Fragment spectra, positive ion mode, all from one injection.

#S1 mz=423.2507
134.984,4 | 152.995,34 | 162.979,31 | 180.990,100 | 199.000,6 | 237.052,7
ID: Tentatively dibutyl 2-dibutoxyphosphorylbutanedioate, CCCCOC(=O)CC(C(=O)OCCCC)P(=O)(OCCCC)OCCCC (C20H39O7P, [M+H]+). Class: Organic phosphonic acids and derivatives. Confidence 0.64. RT = 6.7 min.
Structure candidates for C20H39O7P [M+H]+, most likely first: dibutyl 2-dibutoxyphosphorylbutanedioate, CCCCOC(=O)CC(C(=O)OCCCC)P(=O)(OCCCC)OCCCC, p=64%; other, p=36%
Assigned peaks: 237.052 C8H14O6P+; 199.000 C4H8O7P+; 180.990 C4H6O6P+; 162.979 C4H4O5P+; 152.995 C3H6O5P+

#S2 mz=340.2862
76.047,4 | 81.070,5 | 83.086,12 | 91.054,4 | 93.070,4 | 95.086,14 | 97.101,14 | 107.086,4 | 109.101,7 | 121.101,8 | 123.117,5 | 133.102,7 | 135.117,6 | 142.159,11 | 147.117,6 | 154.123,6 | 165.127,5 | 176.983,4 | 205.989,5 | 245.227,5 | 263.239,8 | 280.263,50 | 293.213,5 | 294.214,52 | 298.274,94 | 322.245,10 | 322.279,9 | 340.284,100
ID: Tentative composition C20H38NO3+. Confidence 0.79. RT = 6.8 min.
Assigned peaks: 340.284 precursor; 298.274 C18H36NO2+; 280.263 C18H34NO+; 165.127 C11H17O+; 154.123 C9H16NO+; 147.117 C11H15+; 142.159 C9H20N+; 135.117 C10H15+; 133.102 C10H13+; 123.117 C9H15+; 121.101 C9H13+; 109.101 C8H13+; 107.086 C8H11+; 97.101 C7H13+; 95.086 C7H11+; 93.070 C7H9+; 91.054 C7H7+; 83.086 C6H11+; 81.070 C6H9+

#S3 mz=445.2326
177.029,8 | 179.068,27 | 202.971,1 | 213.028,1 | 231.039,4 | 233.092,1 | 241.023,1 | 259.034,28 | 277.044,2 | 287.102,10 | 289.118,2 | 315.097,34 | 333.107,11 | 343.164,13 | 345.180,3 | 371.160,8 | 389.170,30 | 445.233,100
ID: Tentatively dibutyl 2-dibutoxyphosphorylbutanedioate, CCCCOC(=O)CC(C(=O)OCCCC)P(=O)(OCCCC)OCCCC (C20H39O7P, [M+Na]+). Class: Organic phosphonic acids and derivatives. Confidence 0.54. RT = 6.7 min.
Structure candidates for C20H39O7P [M+Na]+, most likely first: dibutyl 2-dibutoxyphosphorylbutanedioate, CCCCOC(=O)CC(C(=O)OCCCC)P(=O)(OCCCC)OCCCC, p=54%; CC(C)COC(=O)CC(C(=O)OCC(C)C)P(=O)(OCC(C)C)OCC(C)C (in silico), p=6%; other, p=40%
Assigned peaks: 445.233 precursor; 389.170 C16H31NaO7P+; 371.160 C16H29NaO6P+; 345.180 C15H31NaO5P+; 343.164 C15H29NaO5P+; 333.107 C12H23NaO7P+; 315.097 C12H21NaO6P+; 289.118 C11H23NaO5P+; 287.102 C11H21NaO5P+; 277.044 C8H15NaO7P+; 259.034 C8H13NaO6P+; 231.039 C7H13NaO5P+; 213.028 C7H11NaO4P+; 179.068 C8H12NaO3+; 177.029 C4H11NaO4P+

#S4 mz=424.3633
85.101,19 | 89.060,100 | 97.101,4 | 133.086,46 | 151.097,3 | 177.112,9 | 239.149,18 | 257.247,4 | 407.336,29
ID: [M+NH4]+ of C22H46O6; probably Laureth-5, CCCCCCCCCCCCOCCOCCOCCOCCOCCO or a near isomer. Class: Organooxygen compounds. Confidence 0.82. RT = 6.6 min.
Structure candidates for C22H46O6 [M+NH4]+, most likely first: Laureth-5, CCCCCCCCCCCCOCCOCCOCCOCCOCCO, p=82%; other, p=18%
Assigned peaks: 407.336 C22H47O6+; 239.149 C10H23O6+; 85.101 C6H13+

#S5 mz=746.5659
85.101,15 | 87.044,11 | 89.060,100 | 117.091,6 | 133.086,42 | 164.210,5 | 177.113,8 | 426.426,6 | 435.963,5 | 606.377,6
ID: Low-mass fragments fit 133.086 C6H13O3+, 117.091 C6H13O2+, 89.060 C4H9O2+, 87.044 C4H7O2+, 85.101 C6H13+. Often a marker: 133.086 (polyethylene glycol unit), 89.060 (polyethylene glycol unit); isomers are possible. No confident formula. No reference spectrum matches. RT = 6.8 min

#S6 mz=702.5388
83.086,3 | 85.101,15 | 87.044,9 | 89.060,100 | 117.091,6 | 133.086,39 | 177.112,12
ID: Ion C35H76NO12+, likely [M+NH4]+ of C35H72O12; structure open. Confidence 0.79. RT = 6.8 min.
Structure candidates for C35H72O12 [M+NH4]+, most likely first: CCCCCCCCCCCCCOCCOCCOCCOCCOCCOCCOCCOCCOCCOCCOCCO, p=47%; CC(C)CCCCCCCCCCOCCOCCOCCOCCOCCOCCOCCOCCOCCOCCOCCO, p=4%; other, p=49%
Assigned peaks: 177.112 C8H17O4+; 133.086 C6H13O3+; 117.091 C6H13O2+; 89.060 C4H9O2+; 87.044 C4H7O2+; 85.101 C6H13+

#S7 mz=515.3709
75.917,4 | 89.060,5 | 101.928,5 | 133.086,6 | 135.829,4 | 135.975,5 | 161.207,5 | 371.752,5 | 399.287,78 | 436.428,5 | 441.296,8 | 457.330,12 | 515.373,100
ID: Tentative composition C32H51O5+. This scan alone may not settle the call. RT = 6.8 min

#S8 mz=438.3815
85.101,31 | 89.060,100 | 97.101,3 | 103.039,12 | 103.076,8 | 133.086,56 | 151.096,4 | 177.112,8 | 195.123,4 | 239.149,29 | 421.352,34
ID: Low-mass fragments fit 133.086 C6H13O3+, 103.076 C5H11O2+, 103.039 C4H7O3+, 89.060 C4H9O2+, 85.101 C6H13+. Often a marker: 133.086 (polyethylene glycol unit), 89.060 (polyethylene glycol unit); isomers are possible. No confident formula. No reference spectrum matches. RT = 6.6 min

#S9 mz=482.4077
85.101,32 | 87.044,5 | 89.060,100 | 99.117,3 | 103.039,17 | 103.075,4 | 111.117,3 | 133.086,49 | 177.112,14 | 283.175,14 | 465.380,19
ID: Low-mass fragments fit 133.086 C6H13O3+, 103.039 C4H7O3+, 89.060 C4H9O2+, 87.044 C4H7O2+, 85.101 C6H13+. Often a marker: 133.086 (polyethylene glycol unit), 89.060 (polyethylene glycol unit); isomers are possible. No confident formula. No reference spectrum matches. RT = 6.6 min

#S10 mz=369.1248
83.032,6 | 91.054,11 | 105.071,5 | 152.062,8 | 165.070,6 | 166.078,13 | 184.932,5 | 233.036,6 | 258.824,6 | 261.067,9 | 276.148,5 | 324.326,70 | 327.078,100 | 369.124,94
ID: Ion C21H22O4P+, likely [M+H]+ of C21H21O4P; structure open. Confidence 0.89. RT = 6.7 min.
Structure candidates for C21H21O4P [M+H]+, most likely first: diphenyl (4-propan-2-ylphenyl) phosphate, CC(C)c1ccc(OP(=O)(Oc2ccccc2)Oc2ccccc2)cc1, p=44%; 2-Isopropylphenyl diphenyl phosphate, CC(C)c1ccccc1OP(=O)(Oc1ccccc1)Oc1ccccc1, p=7%; diphenyl (3-propan-2-ylphenyl) phosphate, CC(C)c1cccc(OP(=O)(Oc2ccccc2)Oc2ccccc2)c1, p=4%; other, p=45%
Assigned peaks: 369.124 precursor; 327.078 C18H16O4P+; 261.067 C14H14O3P+; 233.036 C12H10O3P+; 166.078 C13H10+•; 165.070 C13H9+; 105.071 C8H9+; 91.054 C7H7+

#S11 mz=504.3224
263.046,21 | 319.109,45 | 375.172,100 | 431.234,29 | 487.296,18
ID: Tentatively CC(C)(C)c1cc2c(c(C(C)(C)C)c1)OP(=O)(O)Oc1c(cc(C(C)(C)C)cc1C(C)(C)C)C2 (C29H43O4P, [M+NH4]+). Confidence 0.63. RT = 6.9 min.
Structure candidates for C29H43O4P [M+NH4]+, most likely first: CC(C)(C)c1cc2c(c(C(C)(C)C)c1)OP(=O)(O)Oc1c(cc(C(C)(C)C)cc1C(C)(C)C)C2, p=63%; other, p=37%
Assigned peaks: 487.296 C29H44O4P+; 431.234 C25H36O4P+; 375.172 C21H28O4P+; 319.109 C17H20O4P+; 263.046 C13H12O4P+

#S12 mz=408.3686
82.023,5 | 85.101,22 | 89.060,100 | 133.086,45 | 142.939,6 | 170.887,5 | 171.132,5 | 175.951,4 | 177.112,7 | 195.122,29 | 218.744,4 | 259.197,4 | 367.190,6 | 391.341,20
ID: Tentatively 2-[2-[2-(2-tetradecoxyethoxy)ethoxy]ethoxy]ethanol, CCCCCCCCCCCCCCOCCOCCOCCOCCO or a related isomer (C22H46O5, [M+NH4]+). Class: Organooxygen compounds. Confidence 0.61. RT = 6.9 min.
Structure candidates for C22H46O5 [M+NH4]+, most likely first: 2-[2-[2-(2-tetradecoxyethoxy)ethoxy]ethoxy]ethanol, CCCCCCCCCCCCCCOCCOCCOCCOCCO, p=61%; other, p=39%
Assigned peaks: 391.341 C22H47O5+; 195.122 C8H19O5+; 85.101 C6H13+

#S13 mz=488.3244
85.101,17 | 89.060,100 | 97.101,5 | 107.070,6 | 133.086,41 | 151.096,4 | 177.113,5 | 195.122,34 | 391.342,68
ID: [M+NH4]+ of C22H46O8S; probably CCCCCCCCCCCCCCOCCOCCOCCOCCOS(=O)(=O)O or a near isomer. Confidence 0.74. RT = 6.9 min.
Structure candidates for C22H46O8S [M+NH4]+, most likely first: CCCCCCCCCCCCCCOCCOCCOCCOCCOS(=O)(=O)O, p=74%; other, p=26%
Assigned peaks: 391.342 C22H47O5+; 195.122 C8H19O5+; 177.113 C8H17O4+; 133.086 C6H13O3+; 107.070 C4H11O3+; 97.101 C7H13+; 89.060 C4H9O2+; 85.101 C6H13+

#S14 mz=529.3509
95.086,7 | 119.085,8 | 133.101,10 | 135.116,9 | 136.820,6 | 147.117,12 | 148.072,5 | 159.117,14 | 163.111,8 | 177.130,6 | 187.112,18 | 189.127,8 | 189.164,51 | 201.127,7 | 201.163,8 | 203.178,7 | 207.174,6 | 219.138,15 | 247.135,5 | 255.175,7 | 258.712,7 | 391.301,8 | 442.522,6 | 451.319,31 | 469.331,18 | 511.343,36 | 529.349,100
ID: Tentative composition C30H50NaO6+. This scan alone may not settle the call. Confidence 0.81. RT = 6.9 min.
Assigned peaks: 529.349 precursor; 469.331 C30H45O4+; 255.175 C18H23O+; 219.138 C14H19O2+; 207.174 C14H23O+; 201.163 C15H21+; 201.127 C14H17O+; 189.164 C14H21+; 189.127 C13H17O+; 187.112 C13H15O+; 163.111 C11H15O+; 159.117 C12H15+; 147.117 C11H15+; 135.116 C10H15+; 133.101 C10H13+; 119.085 C9H11+; 95.086 C7H11+

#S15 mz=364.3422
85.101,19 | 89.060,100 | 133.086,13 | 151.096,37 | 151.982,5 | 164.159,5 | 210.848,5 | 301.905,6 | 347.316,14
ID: Tentatively 2-[2-(2-tetradecoxyethoxy)ethoxy]ethanol, CCCCCCCCCCCCCCOCCOCCOCCO or a related isomer (C20H42O4, [M+NH4]+). Confidence 0.60. RT = 6.8 min.
Structure candidates for C20H42O4 [M+NH4]+, most likely first: 2-[2-(2-tetradecoxyethoxy)ethoxy]ethanol, CCCCCCCCCCCCCCOCCOCCOCCO, p=60%; other, p=40%
Assigned peaks: 347.316 C20H43O4+; 151.096 C6H15O4+; 85.101 C6H13+

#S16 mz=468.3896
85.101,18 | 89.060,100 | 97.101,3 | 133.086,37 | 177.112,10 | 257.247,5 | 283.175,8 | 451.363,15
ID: Ion C24H54NO7+, likely [M+NH4]+ of C24H50O7; structure open. Confidence 0.82. RT = 6.6 min.
Structure candidates for C24H50O7 [M+NH4]+, most likely first: Hexaethylene glycol monododecyl ether, CCCCCCCCCCCCOCCOCCOCCOCCOCCOCCO, p=38%; CCCCCCCCCCC(C)OCCOCCOCCOCCOCCOCCO (in silico), p=5%; other, p=57%
Assigned peaks: 451.363 C24H51O7+; 283.175 C12H27O7+; 257.247 C16H33O2+; 85.101 C6H13+

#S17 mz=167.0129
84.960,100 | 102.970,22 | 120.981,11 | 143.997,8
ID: Likely inorganic or metal-containing ion. Confidence 0.80. RT = 6.7 min

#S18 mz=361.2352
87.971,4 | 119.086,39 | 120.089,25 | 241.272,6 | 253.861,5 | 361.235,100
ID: Ion C20H34NaO4+, likely [M+Na]+ of C20H34O4; structure open. This scan alone may not settle the call. Confidence 0.70. RT = 6.9 min.
Structure candidates for C20H34O4 [M+Na]+, most likely first: aphidicolin, CC1(CO)C(O)CCC2(C)C1CCC1CC3CC12CCC3(O)CO, p=7%; other, p=93%
Assigned peaks: 361.235 precursor; 119.086 C9H11+

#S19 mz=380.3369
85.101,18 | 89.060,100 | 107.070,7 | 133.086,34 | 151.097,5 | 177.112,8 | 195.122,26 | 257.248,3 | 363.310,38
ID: [M+NH4]+ of C20H42O5; probably 3,6,9,12-Tetraoxatetracosan-1-ol, CCCCCCCCCCCCOCCOCCOCCOCCO or a near isomer. Confidence 0.83. RT = 6.6 min.
Structure candidates for C20H42O5 [M+NH4]+, most likely first: 3,6,9,12-Tetraoxatetracosan-1-ol, CCCCCCCCCCCCOCCOCCOCCOCCO, p=83%; 2-[2-[2-[2-(3-methylundecoxy)ethoxy]ethoxy]ethoxy]ethanol, CCCCCCCCC(C)CCOCCOCCOCCOCCO, p=6%; other, p=11%
Assigned peaks: 363.310 C20H43O5+; 195.122 C8H19O5+; 151.097 C6H15O4+; 107.070 C4H11O3+; 85.101 C6H13+

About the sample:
Species named by the depositors: Homo sapiens
MS platform: Q Exactive
This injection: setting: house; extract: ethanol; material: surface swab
Dataset: Homechem LCMS data
Keywords: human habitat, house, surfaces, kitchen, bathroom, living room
